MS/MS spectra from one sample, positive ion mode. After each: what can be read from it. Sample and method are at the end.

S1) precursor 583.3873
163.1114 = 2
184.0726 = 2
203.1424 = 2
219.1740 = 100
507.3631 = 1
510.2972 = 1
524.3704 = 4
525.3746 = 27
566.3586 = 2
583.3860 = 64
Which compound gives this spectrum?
Best ion formula, uncertain: C33H51N4O5+. (p = 0.57). Retention 2.5 min.
Peaks: 219.1740 C15H23O+; 583.3860 C33H51N4O5+ (precursor)
Possible structures for C33H47N3O5 [M+NH4]+ (probability): CC(C)(C)c1cc(Cn2c(=O)[nH]c(=O)n(Cc3cc(C(C)(C)C)c(O)c(C(C)(C)C)c3)c2=O)cc(C(C)(C)C)c1O: 46%; none of these: 54%

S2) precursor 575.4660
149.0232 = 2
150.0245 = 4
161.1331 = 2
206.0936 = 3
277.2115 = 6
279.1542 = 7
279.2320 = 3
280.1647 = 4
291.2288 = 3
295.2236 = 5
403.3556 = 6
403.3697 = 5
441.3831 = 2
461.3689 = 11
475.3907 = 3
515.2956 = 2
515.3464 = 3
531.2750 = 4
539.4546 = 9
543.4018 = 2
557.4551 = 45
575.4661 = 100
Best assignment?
Best ion formula, uncertain: C36H63O5+. Another ion of the same compound would help confirm this. (p = 0.63). Retention 2.6 min.
Peaks: 149.0232 C8H5O3+; 161.1331 C12H17+; 279.2320 C18H31O2+; 403.3556 C27H47O2+; 557.4551 C36H61O4+ (H2O lost); 575.4661 C36H63O5+ (precursor)

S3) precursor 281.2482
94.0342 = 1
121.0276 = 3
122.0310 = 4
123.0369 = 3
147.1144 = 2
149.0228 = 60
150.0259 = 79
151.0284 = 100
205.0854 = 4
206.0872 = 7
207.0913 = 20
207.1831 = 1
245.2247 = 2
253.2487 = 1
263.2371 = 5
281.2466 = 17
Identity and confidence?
Best ion formula, uncertain: C18H33O2+. Another ion of the same compound would help confirm this. Some main peaks are unassigned, so the spectrum may be mixed. Retention 2.9 min.

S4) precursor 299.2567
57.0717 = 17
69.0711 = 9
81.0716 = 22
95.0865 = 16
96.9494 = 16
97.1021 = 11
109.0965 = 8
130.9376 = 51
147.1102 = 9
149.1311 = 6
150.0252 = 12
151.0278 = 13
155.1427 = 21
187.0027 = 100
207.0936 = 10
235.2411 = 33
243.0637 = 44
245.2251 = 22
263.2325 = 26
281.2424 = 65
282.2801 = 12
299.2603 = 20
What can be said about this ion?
The ion is C18H35O3+. A better scan would help confirm this. Retention 2.9 min.

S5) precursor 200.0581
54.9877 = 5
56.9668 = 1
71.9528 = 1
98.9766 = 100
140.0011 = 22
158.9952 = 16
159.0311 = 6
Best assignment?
Reads as calcium adduct ion (CaC7H14NO3+). (p = 0.58). Retention 3.0 min.

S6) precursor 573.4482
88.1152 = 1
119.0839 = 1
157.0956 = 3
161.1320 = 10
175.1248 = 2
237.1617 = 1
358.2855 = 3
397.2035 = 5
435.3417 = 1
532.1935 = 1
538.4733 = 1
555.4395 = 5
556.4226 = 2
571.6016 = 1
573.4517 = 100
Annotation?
Mass differences fit NH3 to 556.4226, H2O to 555.4395. Fragments with one fitting formula: 161.1320 C12H17+. Retention 3.0 min.

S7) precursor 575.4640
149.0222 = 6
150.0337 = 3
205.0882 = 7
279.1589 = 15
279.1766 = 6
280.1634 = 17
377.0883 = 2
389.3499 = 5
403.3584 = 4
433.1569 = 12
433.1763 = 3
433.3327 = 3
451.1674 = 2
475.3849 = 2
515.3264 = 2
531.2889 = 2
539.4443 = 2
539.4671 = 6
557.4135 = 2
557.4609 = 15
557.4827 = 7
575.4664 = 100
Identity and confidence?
Best ion formula, uncertain: C36H63O5+. A better scan would help confirm this. Retention 3.0 min.

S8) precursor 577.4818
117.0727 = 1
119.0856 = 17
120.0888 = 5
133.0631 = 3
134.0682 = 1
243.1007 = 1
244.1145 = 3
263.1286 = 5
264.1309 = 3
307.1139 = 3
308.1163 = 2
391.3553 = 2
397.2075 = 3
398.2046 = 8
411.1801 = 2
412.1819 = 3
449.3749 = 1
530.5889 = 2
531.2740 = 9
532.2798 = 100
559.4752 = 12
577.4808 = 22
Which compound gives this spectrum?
Best ion formula, uncertain: C36H65O5+. A better scan would help confirm this. Retention 3.0 min.

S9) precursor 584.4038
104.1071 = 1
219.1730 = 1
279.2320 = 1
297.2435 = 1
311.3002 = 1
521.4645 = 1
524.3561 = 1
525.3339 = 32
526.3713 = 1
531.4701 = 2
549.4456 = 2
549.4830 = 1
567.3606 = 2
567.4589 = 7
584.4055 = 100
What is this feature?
Best ion formula, uncertain: C30H60NNaO6P+. Another ion of the same compound would help confirm this. (p = 0.63). Retention 3.3 min.
Peaks: 104.1071 C5H14NO+; 525.3339 C27H51NaO6P+ (C3H9N lost); 584.4055 C30H60NNaO6P+ (precursor)

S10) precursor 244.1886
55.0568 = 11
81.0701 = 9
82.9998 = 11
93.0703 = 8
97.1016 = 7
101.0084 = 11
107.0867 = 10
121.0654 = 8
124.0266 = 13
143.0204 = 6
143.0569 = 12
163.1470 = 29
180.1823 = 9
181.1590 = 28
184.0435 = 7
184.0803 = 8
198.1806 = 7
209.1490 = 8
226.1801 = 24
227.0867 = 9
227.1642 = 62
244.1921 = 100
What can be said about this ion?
Unassigned. Retention 3.4 min.

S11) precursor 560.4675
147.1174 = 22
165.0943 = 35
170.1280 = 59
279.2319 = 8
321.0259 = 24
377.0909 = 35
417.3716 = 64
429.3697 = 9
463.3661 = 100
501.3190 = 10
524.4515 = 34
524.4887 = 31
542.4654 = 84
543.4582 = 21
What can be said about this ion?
Mass differences fit HCl to 524.4887. Fragments with one fitting formula: 170.1280 C8H16N3O+, 147.1174 C11H15+. Retention 3.5 min.

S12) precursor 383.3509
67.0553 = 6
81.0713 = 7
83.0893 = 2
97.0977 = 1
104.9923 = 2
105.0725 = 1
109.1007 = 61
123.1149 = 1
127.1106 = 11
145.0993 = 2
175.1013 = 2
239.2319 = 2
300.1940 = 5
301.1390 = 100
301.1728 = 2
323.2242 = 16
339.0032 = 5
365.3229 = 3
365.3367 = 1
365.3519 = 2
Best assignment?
Best ion formula, uncertain: C24H47O3+. Another ion of the same compound would help confirm this. Retention 3.7 min.

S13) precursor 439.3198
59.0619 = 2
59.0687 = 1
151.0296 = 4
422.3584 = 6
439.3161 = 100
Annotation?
Best ion formula, uncertain: C24H48KO4+. Another ion of the same compound would help confirm this. Retention 3.7 min.

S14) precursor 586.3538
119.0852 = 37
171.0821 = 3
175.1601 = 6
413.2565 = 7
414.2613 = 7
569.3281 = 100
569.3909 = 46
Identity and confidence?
Mass differences fit NH3 to 569.3281. Fragments with one fitting formula: 119.0852 C9H11+. Retention 3.7 min.

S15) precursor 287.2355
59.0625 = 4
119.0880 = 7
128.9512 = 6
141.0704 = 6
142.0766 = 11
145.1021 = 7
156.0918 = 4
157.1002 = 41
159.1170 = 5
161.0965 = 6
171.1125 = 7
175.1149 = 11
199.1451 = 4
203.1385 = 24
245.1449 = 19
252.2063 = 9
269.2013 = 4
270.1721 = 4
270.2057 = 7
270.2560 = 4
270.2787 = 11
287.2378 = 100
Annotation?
Fragments with one fitting formula: 159.1170 C12H15+. Retention 3.7 min.

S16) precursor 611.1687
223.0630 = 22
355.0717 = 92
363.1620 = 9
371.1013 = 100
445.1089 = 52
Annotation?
Likely siloxane background ion. A better scan would help confirm this. (p = 0.93). Retention 3.9 min.

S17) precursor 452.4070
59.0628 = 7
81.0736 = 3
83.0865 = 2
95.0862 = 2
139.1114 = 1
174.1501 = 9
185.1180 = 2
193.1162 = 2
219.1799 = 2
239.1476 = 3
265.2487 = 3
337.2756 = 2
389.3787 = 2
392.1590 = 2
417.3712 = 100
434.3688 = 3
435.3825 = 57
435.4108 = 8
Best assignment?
C28H54NO3+; most likely C28H50O3 as [M+NH4]+. No structure assigned. (p = 0.75). Retention 4.0 min.
Peaks: 417.3712 C28H49O2+ (H2O + NH3 lost); 435.3825 C28H51O3+ (NH3 lost)
Possible structures for C28H50O3 [M+NH4]+ (probability): 15-(5-nonylfuran-2-yl)pentadecanoic acid, CCCCCCCCCc1ccc(CCCCCCCCCCCCCCC(=O)O)o1: 40%; none of these: 60%

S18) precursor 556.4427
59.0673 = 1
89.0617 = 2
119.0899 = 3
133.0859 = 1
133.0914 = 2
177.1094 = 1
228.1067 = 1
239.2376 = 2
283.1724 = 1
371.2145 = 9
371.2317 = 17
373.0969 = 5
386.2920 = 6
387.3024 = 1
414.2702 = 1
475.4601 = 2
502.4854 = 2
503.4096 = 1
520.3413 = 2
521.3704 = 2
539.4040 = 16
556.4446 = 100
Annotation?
Best ion formula, uncertain: C28H62NO9+. Retention 4.1 min.

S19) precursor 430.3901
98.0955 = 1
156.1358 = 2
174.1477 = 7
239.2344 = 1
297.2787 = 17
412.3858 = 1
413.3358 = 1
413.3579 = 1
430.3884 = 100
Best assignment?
The ion is C25H52NO4+. A better scan would help confirm this. (p = 0.92). Retention 4.1 min.
Peaks: 297.2787 C19H37O2+; 430.3884 C25H52NO4+ (precursor)

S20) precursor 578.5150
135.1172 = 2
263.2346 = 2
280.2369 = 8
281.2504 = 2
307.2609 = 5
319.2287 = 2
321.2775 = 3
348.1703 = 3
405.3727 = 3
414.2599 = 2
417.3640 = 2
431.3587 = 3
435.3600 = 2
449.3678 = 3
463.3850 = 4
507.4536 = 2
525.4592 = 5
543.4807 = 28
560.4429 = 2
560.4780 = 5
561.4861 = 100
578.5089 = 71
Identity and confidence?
Tentative formulas, best first: C36H68NO4+ (51% of fragment height). The first would be C36H64O4 as [M+NH4]+. Under C36H68NO4+: fragments: 561.4861 C36H65O4+, 543.4807 C36H63O3+. Mass differences fit NH3 to 561.4861. Retention 4.2 min.

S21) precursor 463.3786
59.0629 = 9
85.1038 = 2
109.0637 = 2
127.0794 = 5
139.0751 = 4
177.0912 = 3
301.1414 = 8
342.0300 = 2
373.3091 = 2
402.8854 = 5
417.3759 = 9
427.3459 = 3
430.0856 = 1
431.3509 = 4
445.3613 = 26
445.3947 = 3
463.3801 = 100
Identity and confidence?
Best ion formula, uncertain: C29H51O4+. A better scan would help confirm this. Retention 4.4 min.

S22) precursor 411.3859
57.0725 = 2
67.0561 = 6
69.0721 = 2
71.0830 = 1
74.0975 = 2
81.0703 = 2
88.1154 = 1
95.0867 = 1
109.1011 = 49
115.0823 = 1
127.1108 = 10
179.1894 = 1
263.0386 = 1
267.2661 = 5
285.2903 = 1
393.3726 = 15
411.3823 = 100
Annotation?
Best ion formula, uncertain: C26H51O3+. A better scan would help confirm this. (p = 0.79). Retention 4.6 min.
Peaks: 109.1011 C8H13+; 393.3726 C26H49O2+ (H2O lost); 411.3823 C26H51O3+ (precursor)

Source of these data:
Sample metadata: run type: pooled QC
Study: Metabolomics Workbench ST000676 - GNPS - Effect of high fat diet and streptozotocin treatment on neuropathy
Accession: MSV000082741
